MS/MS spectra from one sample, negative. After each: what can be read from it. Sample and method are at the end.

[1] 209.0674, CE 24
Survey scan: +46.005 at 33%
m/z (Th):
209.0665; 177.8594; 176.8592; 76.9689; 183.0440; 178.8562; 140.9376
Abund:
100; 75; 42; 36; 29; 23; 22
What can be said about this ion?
Likely inorganic or metal-containing ion. Estimated probability 0.80. It comes off at 992 s.

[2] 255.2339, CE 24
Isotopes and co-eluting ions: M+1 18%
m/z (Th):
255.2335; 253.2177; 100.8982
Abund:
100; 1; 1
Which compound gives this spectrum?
Ion formula C16H31O2-; adduct and structure open. A better scan would help confirm this. It comes off at 993 s.

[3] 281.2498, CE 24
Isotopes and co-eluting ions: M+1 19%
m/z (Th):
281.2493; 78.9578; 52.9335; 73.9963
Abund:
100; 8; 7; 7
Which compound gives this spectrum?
Ion formula C18H33O2-; adduct and structure open. It comes off at 993 s.

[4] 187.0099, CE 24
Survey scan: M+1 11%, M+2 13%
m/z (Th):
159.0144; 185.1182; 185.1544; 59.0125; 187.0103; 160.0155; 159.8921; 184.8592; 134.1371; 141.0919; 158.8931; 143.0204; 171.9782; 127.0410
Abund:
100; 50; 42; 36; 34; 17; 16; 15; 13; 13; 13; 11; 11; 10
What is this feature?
Precursor loses CO to 159.0144, CO2 to 143.0204. No confident formula. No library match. It comes off at 995 s.

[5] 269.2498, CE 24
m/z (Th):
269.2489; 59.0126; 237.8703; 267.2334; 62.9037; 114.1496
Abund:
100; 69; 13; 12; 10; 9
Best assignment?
Ion formula C17H33O2-; adduct and structure open. The spectrum may be mixed. It comes off at 995 s.

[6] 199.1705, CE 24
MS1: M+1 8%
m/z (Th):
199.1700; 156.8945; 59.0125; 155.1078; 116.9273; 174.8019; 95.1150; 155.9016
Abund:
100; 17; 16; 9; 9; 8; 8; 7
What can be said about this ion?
Ion formula probably C12H23O2-. A better scan would help confirm this. It comes off at 996 s.

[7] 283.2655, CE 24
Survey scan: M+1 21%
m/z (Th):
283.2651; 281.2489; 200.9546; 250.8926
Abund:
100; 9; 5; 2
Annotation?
Ion formula C18H35O2-; adduct and structure open. It comes off at 999 s.

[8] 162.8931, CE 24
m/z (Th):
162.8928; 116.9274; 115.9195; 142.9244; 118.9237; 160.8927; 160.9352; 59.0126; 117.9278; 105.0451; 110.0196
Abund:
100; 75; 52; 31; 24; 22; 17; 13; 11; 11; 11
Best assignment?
Likely inorganic or metal-containing ion. Estimated probability 0.80. The spectrum may be mixed. It comes off at 1000 s.

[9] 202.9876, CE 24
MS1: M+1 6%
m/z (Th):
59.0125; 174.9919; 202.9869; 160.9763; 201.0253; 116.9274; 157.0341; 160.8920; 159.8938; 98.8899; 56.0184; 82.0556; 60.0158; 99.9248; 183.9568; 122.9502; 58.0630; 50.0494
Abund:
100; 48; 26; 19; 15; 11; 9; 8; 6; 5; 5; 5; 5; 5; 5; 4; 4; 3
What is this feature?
Precursor loses CO to 174.9919, C2H2O to 160.9763. No confident formula. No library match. It comes off at 1000 s.

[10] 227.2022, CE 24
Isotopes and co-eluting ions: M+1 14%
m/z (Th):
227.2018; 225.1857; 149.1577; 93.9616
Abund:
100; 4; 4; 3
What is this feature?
Ion formula probably C14H27O2-. A better scan would help confirm this. It comes off at 1001 s.

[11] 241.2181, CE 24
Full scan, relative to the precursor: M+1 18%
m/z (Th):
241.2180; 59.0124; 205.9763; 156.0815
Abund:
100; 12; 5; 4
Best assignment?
Ion formula probably C15H29O2-. A better scan would help confirm this. It comes off at 1002 s.

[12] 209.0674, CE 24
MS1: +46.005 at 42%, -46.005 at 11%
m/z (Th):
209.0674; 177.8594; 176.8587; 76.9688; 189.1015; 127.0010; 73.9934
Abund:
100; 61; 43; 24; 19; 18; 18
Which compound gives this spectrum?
Likely inorganic or metal-containing ion. Estimated probability 0.80. It comes off at 1003 s.

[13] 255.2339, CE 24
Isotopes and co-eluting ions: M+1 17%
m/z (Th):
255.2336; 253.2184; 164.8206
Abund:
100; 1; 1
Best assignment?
C16H31O2-; most likely C16H32O2 as [M-H]-. No structure assigned. It comes off at 1003 s.

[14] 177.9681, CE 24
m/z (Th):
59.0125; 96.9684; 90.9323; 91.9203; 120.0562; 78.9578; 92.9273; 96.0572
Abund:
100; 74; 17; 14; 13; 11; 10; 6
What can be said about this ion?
Likely inorganic or metal-containing ion. Estimated probability 0.80. The spectrum may be mixed. It comes off at 1004 s.

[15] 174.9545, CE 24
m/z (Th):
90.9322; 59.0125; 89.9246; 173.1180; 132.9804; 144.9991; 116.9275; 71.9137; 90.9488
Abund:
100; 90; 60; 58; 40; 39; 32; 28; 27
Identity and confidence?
Likely inorganic or metal-containing ion. A better scan would help confirm this. Estimated probability 0.78. The spectrum may be mixed. It comes off at 1004 s.

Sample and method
Organism: Homo sapiens
Acquired on: Thermo Q Exactive Orbitrap
Material: cultured cells
Strain: THP1
Genotype: IFITM3 overexpression
This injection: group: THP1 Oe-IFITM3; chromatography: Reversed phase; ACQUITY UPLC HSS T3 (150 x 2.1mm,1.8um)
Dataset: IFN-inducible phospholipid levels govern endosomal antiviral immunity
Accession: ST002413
